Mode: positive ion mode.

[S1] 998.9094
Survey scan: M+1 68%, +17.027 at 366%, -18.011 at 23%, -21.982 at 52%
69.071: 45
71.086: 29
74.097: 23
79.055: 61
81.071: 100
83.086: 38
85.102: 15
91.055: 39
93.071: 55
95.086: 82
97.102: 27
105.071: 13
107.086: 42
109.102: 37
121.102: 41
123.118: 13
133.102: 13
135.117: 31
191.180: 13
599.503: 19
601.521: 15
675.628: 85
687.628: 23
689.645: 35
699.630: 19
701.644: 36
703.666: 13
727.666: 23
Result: Best ion formula, uncertain: C64H120NO6+. (p = 0.77). tR 12.0 min. CE 40.
Peak formulas, by exact mass: m/z 727.666 C48H87O4+; m/z 703.666 C46H87O4+; m/z 191.180 C14H23+; m/z 135.117 C10H15+; m/z 133.102 C10H13+; m/z 123.118 C9H15+; m/z 121.102 C9H13+; m/z 109.102 C8H13+; m/z 107.086 C8H11+; m/z 105.071 C8H9+; m/z 97.102 C7H13+; m/z 95.086 C7H11+; m/z 93.071 C7H9+; m/z 91.055 C7H7+; m/z 85.102 C6H13+; m/z 83.086 C6H11+; m/z 81.071 C6H9+; m/z 79.055 C6H7+; m/z 71.086 C5H11+; m/z 69.071 C5H9+

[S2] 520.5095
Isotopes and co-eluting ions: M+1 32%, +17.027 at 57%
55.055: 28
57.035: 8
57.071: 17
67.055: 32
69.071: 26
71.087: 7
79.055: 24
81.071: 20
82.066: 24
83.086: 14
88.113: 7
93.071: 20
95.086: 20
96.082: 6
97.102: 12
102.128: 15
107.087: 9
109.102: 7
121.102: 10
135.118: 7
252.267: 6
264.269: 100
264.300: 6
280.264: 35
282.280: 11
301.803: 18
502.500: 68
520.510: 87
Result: Composition C34H66NO2+; not identified further. (p = 0.99). tR 11.9 min. CE 40.
Peak formulas, by exact mass: m/z 520.510 C34H66NO2+ precursor; m/z 282.280 C18H36NO+; m/z 135.118 C10H15+; m/z 121.102 C9H13+; m/z 109.102 C8H13+; m/z 107.087 C8H11+; m/z 102.128 C6H16N+; m/z 97.102 C7H13+; m/z 96.082 C6H10N+; m/z 95.086 C7H11+; m/z 93.071 C7H9+; m/z 88.113 C5H14N+; m/z 83.086 C6H11+; m/z 82.066 C5H8N+; m/z 81.071 C6H9+; m/z 79.055 C6H7+; m/z 71.087 C5H11+; m/z 69.071 C5H9+; m/z 67.055 C5H7+; m/z 57.071 C4H9+; m/z 57.035 C3H5O+; m/z 55.055 C4H7+

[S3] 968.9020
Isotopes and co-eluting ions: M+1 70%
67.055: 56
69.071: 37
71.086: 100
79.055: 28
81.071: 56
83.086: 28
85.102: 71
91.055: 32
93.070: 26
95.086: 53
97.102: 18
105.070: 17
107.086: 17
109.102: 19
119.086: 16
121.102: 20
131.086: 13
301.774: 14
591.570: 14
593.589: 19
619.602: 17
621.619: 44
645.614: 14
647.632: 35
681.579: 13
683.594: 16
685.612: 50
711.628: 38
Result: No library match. Formula: undetermined. By mass alone: 131.086 C10H11+, 121.102 C9H13+, 119.086 C9H11+, 109.102 C8H13+, 107.086 C8H11+, 105.070 C8H9+, 97.102 C7H13+, 95.086 C7H11+, 93.070 C7H9+, 91.055 C7H7+, 85.102 C6H13+, 83.086 C6H11+, 81.071 C6H9+, 79.055 C6H7+, 71.086 C5H11+, 69.071 C5H9+, 67.055 C5H7+. tR 12.0 min. CE 40.

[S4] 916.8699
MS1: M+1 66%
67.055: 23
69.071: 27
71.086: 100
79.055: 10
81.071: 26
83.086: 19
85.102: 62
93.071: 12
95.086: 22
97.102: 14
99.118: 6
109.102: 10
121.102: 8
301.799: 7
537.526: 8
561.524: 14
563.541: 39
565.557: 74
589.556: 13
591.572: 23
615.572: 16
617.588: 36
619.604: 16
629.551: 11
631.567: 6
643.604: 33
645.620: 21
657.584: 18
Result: Likely formula C59H110O5 ([M+NH4]+, ion C59H114NO5+). (p = 0.76). tR 11.9 min. CE 40.
Peak formulas, by exact mass: m/z 645.620 C43H81O3+; m/z 121.102 C9H13+; m/z 109.102 C8H13+; m/z 99.118 C7H15+; m/z 97.102 C7H13+; m/z 95.086 C7H11+; m/z 93.071 C7H9+; m/z 85.102 C6H13+; m/z 83.086 C6H11+; m/z 81.071 C6H9+; m/z 79.055 C6H7+; m/z 71.086 C5H11+; m/z 69.071 C5H9+; m/z 67.055 C5H7+

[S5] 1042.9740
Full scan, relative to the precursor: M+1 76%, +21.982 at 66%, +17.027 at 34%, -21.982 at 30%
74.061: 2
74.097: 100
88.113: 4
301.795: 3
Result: Best ion formula, uncertain: C67H128NO6+. Likely class: Glycerolipids. (p = 0.83). tR 11.9 min. CE 40.

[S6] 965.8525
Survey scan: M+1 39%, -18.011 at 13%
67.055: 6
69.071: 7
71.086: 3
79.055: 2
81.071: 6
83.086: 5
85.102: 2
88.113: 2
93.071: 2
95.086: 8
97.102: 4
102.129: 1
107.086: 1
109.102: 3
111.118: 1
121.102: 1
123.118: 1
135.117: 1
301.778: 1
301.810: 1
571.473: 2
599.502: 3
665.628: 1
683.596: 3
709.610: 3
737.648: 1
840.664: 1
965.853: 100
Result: Best ion formula, uncertain: C61H114NaO6+. tR 11.9 min. CE 40.
Peak formulas, by exact mass: m/z 965.853 C61H114NaO6+ precursor; m/z 737.648 C47H86NaO4+; m/z 665.628 C46H81O2+; m/z 571.473 C35H64NaO4+; m/z 135.117 C10H15+; m/z 123.118 C9H15+; m/z 121.102 C9H13+; m/z 111.118 C8H15+; m/z 109.102 C8H13+; m/z 107.086 C8H11+; m/z 97.102 C7H13+; m/z 95.086 C7H11+; m/z 93.071 C7H9+; m/z 85.102 C6H13+; m/z 83.086 C6H11+; m/z 81.071 C6H9+; m/z 79.055 C6H7+; m/z 71.086 C5H11+; m/z 69.071 C5H9+; m/z 67.055 C5H7+

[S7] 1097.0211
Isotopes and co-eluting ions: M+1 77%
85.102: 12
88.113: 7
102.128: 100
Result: Best ion formula, uncertain: C71H134NO6+. (p = 0.56). tR 12.0 min. CE 40.
Peak formulas, by exact mass: m/z 85.102 C6H13+

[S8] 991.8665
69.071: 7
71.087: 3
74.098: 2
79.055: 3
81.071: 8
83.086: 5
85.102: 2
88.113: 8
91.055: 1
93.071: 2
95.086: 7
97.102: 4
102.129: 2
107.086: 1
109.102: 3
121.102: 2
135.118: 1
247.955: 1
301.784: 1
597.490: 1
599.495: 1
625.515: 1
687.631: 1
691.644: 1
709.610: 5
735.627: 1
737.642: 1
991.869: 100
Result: Best ion formula, uncertain: C63H116NaO6+. (p = 0.54). tR 11.9 min. CE 40.
Peak formulas, by exact mass: m/z 991.869 C63H116NaO6+ precursor; m/z 691.644 C48H83O2+; m/z 135.118 C10H15+; m/z 121.102 C9H13+; m/z 109.102 C8H13+; m/z 107.086 C8H11+; m/z 97.102 C7H13+; m/z 95.086 C7H11+; m/z 93.071 C7H9+; m/z 91.055 C7H7+; m/z 85.102 C6H13+; m/z 83.086 C6H11+; m/z 81.071 C6H9+; m/z 79.055 C6H7+; m/z 71.087 C5H11+; m/z 69.071 C5H9+

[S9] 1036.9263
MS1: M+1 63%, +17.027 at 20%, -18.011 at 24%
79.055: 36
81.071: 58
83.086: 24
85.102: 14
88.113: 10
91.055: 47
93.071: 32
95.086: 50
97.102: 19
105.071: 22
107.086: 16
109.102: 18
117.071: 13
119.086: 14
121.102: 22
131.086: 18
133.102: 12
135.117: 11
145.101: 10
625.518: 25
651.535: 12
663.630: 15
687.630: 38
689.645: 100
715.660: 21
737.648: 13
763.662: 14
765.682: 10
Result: Composition C67H122NO6+; not identified further. Likely class: Glycerolipids. (p = 0.99). tR 11.9 min. CE 40.
Peak formulas, by exact mass: m/z 765.682 C51H89O4+; m/z 737.648 C49H85O4+; m/z 135.117 C10H15+; m/z 133.102 C10H13+; m/z 131.086 C10H11+; m/z 121.102 C9H13+; m/z 119.086 C9H11+; m/z 117.071 C9H9+; m/z 109.102 C8H13+; m/z 107.086 C8H11+; m/z 105.071 C8H9+; m/z 97.102 C7H13+; m/z 95.086 C7H11+; m/z 93.071 C7H9+; m/z 91.055 C7H7+; m/z 85.102 C6H13+; m/z 83.086 C6H11+; m/z 81.071 C6H9+; m/z 79.055 C6H7+

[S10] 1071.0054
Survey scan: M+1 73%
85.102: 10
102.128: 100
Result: Best ion formula, uncertain: C69H132NO6+. (p = 0.77). tR 11.9 min. CE 40.
Peak formulas, by exact mass: m/z 85.102 C6H13+

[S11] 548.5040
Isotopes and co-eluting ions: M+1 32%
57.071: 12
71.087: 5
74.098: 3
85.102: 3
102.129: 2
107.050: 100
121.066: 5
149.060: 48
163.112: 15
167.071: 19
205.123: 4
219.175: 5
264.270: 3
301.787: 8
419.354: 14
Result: [M+NH4]+ of C35H62O3; probably Irganox 1076, CCCCCCCCCCCCCCCCCCOC(=O)CCc1cc(C(C)(C)C)c(O)c(C(C)(C)C)c1 or a near isomer. Likely class: Fatty Acyls. (p = 0.82). tR 11.9 min. CE 40.
Possible structures for C35H62O3 [M+NH4]+ (probability): Irganox 1076, CCCCCCCCCCCCCCCCCCOC(=O)CCc1cc(C(C)(C)C)c(O)c(C(C)(C)C)c1 (82%); other (18%)
Peak formulas, by exact mass: m/z 419.354 C27H47O3+; m/z 219.175 C15H23O+; m/z 167.071 C9H11O3+; m/z 163.112 C11H15O+; m/z 149.060 C9H9O2+; m/z 121.066 C8H9O+; m/z 107.050 C7H7O+; m/z 71.087 C5H11+; m/z 57.071 C4H9+

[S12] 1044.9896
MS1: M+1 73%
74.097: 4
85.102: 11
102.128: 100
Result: Best ion formula, uncertain: C67H130NO6+. (p = 0.72). tR 12.0 min. CE 40.
Peak formulas, by exact mass: m/z 85.102 C6H13+

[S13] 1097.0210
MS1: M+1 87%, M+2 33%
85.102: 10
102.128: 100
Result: Best ion formula, uncertain: C71H134NO6+. (p = 0.56). tR 11.9 min. CE 40.
Peak formulas, by exact mass: m/z 85.102 C6H13+

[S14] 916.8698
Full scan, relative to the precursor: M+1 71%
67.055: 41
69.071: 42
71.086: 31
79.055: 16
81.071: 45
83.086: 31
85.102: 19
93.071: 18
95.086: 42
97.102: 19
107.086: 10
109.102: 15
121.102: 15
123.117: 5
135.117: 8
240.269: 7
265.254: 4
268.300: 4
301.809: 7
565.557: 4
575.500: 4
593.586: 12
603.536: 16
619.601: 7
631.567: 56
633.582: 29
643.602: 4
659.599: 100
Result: Best ion formula, uncertain: C59H114NO5+. (p = 0.80). tR 12.0 min. CE 40.
Peak formulas, by exact mass: m/z 565.557 C37H73O3+; m/z 240.269 C16H34N+; m/z 135.117 C10H15+; m/z 123.117 C9H15+; m/z 121.102 C9H13+; m/z 109.102 C8H13+; m/z 107.086 C8H11+; m/z 97.102 C7H13+; m/z 95.086 C7H11+; m/z 93.071 C7H9+; m/z 85.102 C6H13+; m/z 83.086 C6H11+; m/z 81.071 C6H9+; m/z 79.055 C6H7+; m/z 71.086 C5H11+; m/z 69.071 C5H9+; m/z 67.055 C5H7+

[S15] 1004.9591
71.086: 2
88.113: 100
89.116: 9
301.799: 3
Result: Best ion formula, uncertain: C64H126NO6+. (p = 0.72). tR 11.9 min. CE 40.

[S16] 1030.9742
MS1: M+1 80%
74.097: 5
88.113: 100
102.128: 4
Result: Best ion formula, uncertain: C66H128NO6+. (p = 0.72). tR 12.0 min. CE 40.

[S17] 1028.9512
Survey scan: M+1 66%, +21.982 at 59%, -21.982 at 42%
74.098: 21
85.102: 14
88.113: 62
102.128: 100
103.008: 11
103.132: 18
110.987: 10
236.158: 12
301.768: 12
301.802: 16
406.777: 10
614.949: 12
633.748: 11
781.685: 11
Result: Best ion formula, uncertain: C66H124NO6+. What was isolated is the M+2 isotope of that ion. (p = 0.52). tR 11.9 min. CE 40.

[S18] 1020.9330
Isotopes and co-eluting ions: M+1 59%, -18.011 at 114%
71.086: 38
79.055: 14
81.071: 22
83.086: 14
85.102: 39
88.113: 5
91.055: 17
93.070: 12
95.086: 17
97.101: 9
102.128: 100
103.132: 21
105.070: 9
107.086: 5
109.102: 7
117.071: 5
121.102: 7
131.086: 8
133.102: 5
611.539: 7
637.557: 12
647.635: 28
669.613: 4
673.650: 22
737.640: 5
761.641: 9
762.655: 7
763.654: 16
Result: Best ion formula, uncertain: C67H122NO5+. Another ion of the same compound would help confirm this. (p = 0.84). tR 12.0 min. CE 40.
Peak formulas, by exact mass: m/z 763.654 C50H85NO4+•; m/z 133.102 C10H13+; m/z 131.086 C10H11+; m/z 121.102 C9H13+; m/z 117.071 C9H9+; m/z 109.102 C8H13+; m/z 107.086 C8H11+; m/z 105.070 C8H9+; m/z 102.128 C6H16N+; m/z 97.101 C7H13+; m/z 95.086 C7H11+; m/z 93.070 C7H9+; m/z 91.055 C7H7+; m/z 88.113 C5H14N+; m/z 85.102 C6H13+; m/z 83.086 C6H11+; m/z 81.071 C6H9+; m/z 79.055 C6H7+; m/z 71.086 C5H11+

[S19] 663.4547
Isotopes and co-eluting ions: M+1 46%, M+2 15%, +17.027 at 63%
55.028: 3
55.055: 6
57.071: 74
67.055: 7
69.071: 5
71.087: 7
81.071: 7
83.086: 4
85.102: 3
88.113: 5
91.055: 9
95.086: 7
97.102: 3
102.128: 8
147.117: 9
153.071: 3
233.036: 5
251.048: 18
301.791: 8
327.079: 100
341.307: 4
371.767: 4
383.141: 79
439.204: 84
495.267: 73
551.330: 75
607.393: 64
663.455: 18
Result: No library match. Formula: undetermined. By mass alone: 102.128 C6H16N+, 95.086 C7H11+, 91.055 C7H7+, 81.071 C6H9+. tR 11.9 min. CE 40.

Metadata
Organism: Homo sapiens; Rickettsia parkeri
Acquired on: Thermo Q Exactive HF hybrid Orbitrap
Treatment: Rickettsia parkeri infection
Time: 4 days
Strain: A549
Material: A549 cells
Title: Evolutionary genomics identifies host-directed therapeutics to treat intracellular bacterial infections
